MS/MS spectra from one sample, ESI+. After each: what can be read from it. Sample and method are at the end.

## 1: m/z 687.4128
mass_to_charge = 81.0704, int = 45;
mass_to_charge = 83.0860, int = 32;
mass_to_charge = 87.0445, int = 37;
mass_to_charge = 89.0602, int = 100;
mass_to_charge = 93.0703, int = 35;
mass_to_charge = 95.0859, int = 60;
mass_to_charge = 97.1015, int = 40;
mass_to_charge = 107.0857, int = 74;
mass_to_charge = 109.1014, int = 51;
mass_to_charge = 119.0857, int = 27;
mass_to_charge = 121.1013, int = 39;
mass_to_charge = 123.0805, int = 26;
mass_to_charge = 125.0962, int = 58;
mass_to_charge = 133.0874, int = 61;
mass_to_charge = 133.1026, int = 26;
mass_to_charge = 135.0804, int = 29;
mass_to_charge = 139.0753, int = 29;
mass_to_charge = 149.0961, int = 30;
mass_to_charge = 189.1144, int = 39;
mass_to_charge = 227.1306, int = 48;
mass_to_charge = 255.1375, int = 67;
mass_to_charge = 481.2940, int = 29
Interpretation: By mass alone: 149.0961 C10H13O+, 119.0857 C9H11+, 109.1014 C8H13+, 107.0857 C8H11+, 97.1015 C7H13+, 95.0859 C7H11+, 93.0703 C7H9+, 89.0602 C4H9O2+, 87.0445 C4H7O2+, 83.0860 C6H11+, 81.0704 C6H9+. Formula: undetermined. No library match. Elutes at 5.2 min.

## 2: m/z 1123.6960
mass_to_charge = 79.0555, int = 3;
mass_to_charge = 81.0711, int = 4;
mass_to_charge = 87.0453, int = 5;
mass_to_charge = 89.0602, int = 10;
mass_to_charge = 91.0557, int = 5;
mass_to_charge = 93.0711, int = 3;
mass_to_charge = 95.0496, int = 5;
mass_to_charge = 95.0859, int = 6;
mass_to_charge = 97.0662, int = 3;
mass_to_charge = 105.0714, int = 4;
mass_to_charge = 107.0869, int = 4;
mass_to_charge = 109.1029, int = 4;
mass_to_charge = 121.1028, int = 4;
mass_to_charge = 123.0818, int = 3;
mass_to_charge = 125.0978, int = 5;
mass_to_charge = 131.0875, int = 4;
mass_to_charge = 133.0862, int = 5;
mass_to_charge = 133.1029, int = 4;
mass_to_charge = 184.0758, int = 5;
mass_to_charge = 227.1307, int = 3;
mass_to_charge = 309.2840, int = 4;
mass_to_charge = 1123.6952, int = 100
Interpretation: By mass alone: 133.0862 C6H13O3+, 95.0859 C7H11+, 95.0496 C6H7O+, 89.0602 C4H9O2+. Formula: undetermined. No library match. Elutes at 5.4 min.

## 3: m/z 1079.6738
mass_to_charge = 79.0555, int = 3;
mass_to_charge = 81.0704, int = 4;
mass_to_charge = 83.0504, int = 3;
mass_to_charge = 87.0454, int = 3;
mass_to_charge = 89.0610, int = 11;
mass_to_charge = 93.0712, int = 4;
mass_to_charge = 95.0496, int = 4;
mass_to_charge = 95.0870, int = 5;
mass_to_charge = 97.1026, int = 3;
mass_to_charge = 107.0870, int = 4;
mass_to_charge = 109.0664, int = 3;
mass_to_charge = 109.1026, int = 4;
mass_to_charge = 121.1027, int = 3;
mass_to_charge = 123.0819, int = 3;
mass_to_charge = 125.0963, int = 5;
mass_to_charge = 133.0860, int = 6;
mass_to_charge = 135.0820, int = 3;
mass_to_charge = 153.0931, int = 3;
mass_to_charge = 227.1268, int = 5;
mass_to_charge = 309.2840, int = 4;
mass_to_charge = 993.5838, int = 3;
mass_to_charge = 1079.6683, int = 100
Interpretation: By mass alone: 133.0860 C6H13O3+, 95.0496 C6H7O+, 81.0704 C6H9+. Formula: undetermined. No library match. Elutes at 5.4 min.

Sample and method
Source given for the study: environmental samples
MS platform: Q Exactive
Sample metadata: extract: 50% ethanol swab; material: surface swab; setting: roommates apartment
Dataset: MS Human Habitat Group 4
